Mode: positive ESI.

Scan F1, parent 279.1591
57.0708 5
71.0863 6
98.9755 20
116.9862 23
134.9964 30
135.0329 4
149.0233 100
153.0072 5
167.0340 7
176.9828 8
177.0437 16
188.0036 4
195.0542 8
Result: Tentatively MEHP, CCCCC(CC)COC(=O)c1ccccc1C(=O)O (C16H22O4, [M+H]+). Class: Benzene and substituted derivatives. Confidence 0.55. It comes off at 4.7 min.
Ranked candidates for C16H22O4 [M+H]+: 55% MEHP, CCCCC(CC)COC(=O)c1ccccc1C(=O)O | 8% Dibutyl phthalate, CCCCOC(=O)c1ccccc1C(=O)OCCCC | 6% Octyl hydrogen phthalate, CCCCCCCCOC(=O)c1ccccc1C(=O)O | 4% Diisobutyl phthalate, CC(C)COC(=O)c1ccccc1C(=O)OCC(C)C | 27% none of these
Annotated peaks: 167.0340 C8H7O4+ | 149.0233 C8H5O3+ | 71.0863 C5H11+ | 57.0708 C4H9+

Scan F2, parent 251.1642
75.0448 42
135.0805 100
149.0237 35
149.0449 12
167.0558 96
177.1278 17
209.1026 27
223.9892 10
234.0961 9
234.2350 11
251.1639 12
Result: Tentative composition C15H23O3+. Much of the strong signal is not assigned to this ion. It comes off at 4.7 min.

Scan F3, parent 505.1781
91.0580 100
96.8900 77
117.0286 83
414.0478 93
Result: Reads as siloxane background ion. This scan alone may not settle the call. Confidence 0.93. It comes off at 4.7 min.

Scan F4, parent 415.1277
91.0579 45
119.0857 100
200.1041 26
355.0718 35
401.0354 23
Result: Reads as siloxane background ion. This scan alone may not settle the call. Confidence 0.93. The spectrum may be mixed. It comes off at 4.6 min.

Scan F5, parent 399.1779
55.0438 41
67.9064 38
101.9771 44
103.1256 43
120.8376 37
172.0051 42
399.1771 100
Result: Tentative composition C21H28NaO6+. This scan alone may not settle the call. Much of the strong signal is not assigned to this ion. It comes off at 4.7 min.

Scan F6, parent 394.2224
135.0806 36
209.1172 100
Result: Likely Bisphenol A bis(2,3-dihydroxypropyl) ether, CC(C)(c1ccc(OCC(O)CO)cc1)c1ccc(OCC(O)CO)cc1 (C21H28O6, [M+NH4]+). Confidence 0.84. It comes off at 4.6 min.
Ranked candidates for C21H28O6 [M+NH4]+: 84% Bisphenol A bis(2,3-dihydroxypropyl) ether, CC(C)(c1ccc(OCC(O)CO)cc1)c1ccc(OCC(O)CO)cc1 | 16% none of these
Annotated peaks: 209.1172 C12H17O3+ (*C(C)(C)c1ccc(OCC(O)CO)cc1) | 135.0806 C9H11O+

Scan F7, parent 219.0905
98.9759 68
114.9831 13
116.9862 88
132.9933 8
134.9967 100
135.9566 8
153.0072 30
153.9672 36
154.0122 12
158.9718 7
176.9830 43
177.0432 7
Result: Probably not a sample metabolite as such: calcium adduct ion, CaC8H19O4+. Confidence 0.91. It comes off at 4.6 min.

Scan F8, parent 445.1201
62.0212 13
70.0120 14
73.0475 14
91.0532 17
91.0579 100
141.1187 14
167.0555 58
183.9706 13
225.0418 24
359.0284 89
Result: [M+K]+ of C20H26N2O5S; a weak lead is alacepril, CC(=O)SCC(C)C(=O)N1CCCC1C(=O)NC(Cc1ccccc1)C(=O)O or something close to it. It comes off at 4.7 min.

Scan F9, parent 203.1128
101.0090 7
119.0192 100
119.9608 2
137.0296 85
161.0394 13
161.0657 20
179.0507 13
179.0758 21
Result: Probably not a sample metabolite as such: magnesium adduct ion, MgC8H19O4+. Confidence 0.80. It comes off at 4.7 min.

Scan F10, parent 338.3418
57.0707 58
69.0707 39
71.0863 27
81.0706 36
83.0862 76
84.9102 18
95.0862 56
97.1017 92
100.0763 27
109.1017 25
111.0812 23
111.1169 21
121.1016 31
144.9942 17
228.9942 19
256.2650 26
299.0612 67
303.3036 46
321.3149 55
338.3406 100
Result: Probably FA 22:1 amide, C22H43NO, as [M+H]+. Confidence 0.90. It comes off at 4.7 min.
Annotated peaks: 338.3406 C22H44NO+ (precursor) | 321.3149 C22H41O+ | 256.2650 C16H34NO+ | 121.1016 C9H13+ | 111.1169 C8H15+ | 111.0812 C7H11O+ | 109.1017 C8H13+ | 100.0763 C5H10NO+ | 97.1017 C7H13+ | 95.0862 C7H11+ | 83.0862 C6H11+ | 81.0706 C6H9+ | 71.0863 C5H11+ | 69.0707 C5H9+ | 57.0707 C4H9+

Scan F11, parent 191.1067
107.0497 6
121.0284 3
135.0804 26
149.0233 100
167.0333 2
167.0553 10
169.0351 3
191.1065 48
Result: The ion is C12H15O2+. Another ion of the same compound would help confirm this. Much of the strong signal is not assigned to this ion. It comes off at 4.6 min.

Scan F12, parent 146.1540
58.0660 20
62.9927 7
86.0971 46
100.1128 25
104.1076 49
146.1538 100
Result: Ion C8H20NO+, likely [M+H]+ of C8H19NO; structure open. Confidence 0.90. It comes off at 4.6 min.
Ranked candidates for C8H19NO [M+H]+: 31% N-ethyl-N-propylpropan-1-amine oxide, CCC[N+]([O-])(CC)CCC | 6% CCCC[N+](C)([O-])CCC (in silico) | 63% none of these
Annotated peaks: 146.1538 C8H20NO+ (precursor) | 104.1076 C5H14NO+ | 100.1128 C6H14N+ | 86.0971 C5H12N+ | 58.0660 C3H8N+

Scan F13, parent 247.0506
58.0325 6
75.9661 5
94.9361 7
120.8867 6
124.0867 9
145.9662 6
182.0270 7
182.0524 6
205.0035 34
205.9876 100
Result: Reads as inorganic or metal-containing ion. This scan alone may not settle the call. Confidence 0.78. It comes off at 4.6 min.

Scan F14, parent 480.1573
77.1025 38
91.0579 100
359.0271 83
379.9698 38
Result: Reads as siloxane background ion. This scan alone may not settle the call. Confidence 0.93. It comes off at 4.6 min.

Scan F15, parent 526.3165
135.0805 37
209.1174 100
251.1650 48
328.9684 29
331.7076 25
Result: Ion C31H44NO6+, likely [M+NH4]+ of C31H40O6; structure open. This scan alone may not settle the call. Confidence 0.87. It comes off at 4.6 min.
Ranked candidates for C31H40O6 [M+NH4]+: 17% CC(C)OCC(O)COc1ccc(C(C)(C)c2ccc(OCC(O)COCc3ccccc3)cc2)cc1 (in silico) | 83% none of these
Annotated peaks: 251.1650 C15H23O3+ | 209.1174 C12H17O3+ | 135.0805 C9H11O+

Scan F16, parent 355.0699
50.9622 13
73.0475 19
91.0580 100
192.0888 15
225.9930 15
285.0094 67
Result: Reads as siloxane background ion. Confidence 0.95. It comes off at 4.6 min.

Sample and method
Organism or sample type: Homo sapiens
MS platform: Thermo Scientific Q Exactive Orbitrap
Treatment: intracerebroventricular transplantation of allogeneic neural stem cells
Material: cerebrospinal fluid
Method: lipidomics positive mode
Time: run-in end (before transplantation)
Clinical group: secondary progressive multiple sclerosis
Sample metadata: time group: REND
Project: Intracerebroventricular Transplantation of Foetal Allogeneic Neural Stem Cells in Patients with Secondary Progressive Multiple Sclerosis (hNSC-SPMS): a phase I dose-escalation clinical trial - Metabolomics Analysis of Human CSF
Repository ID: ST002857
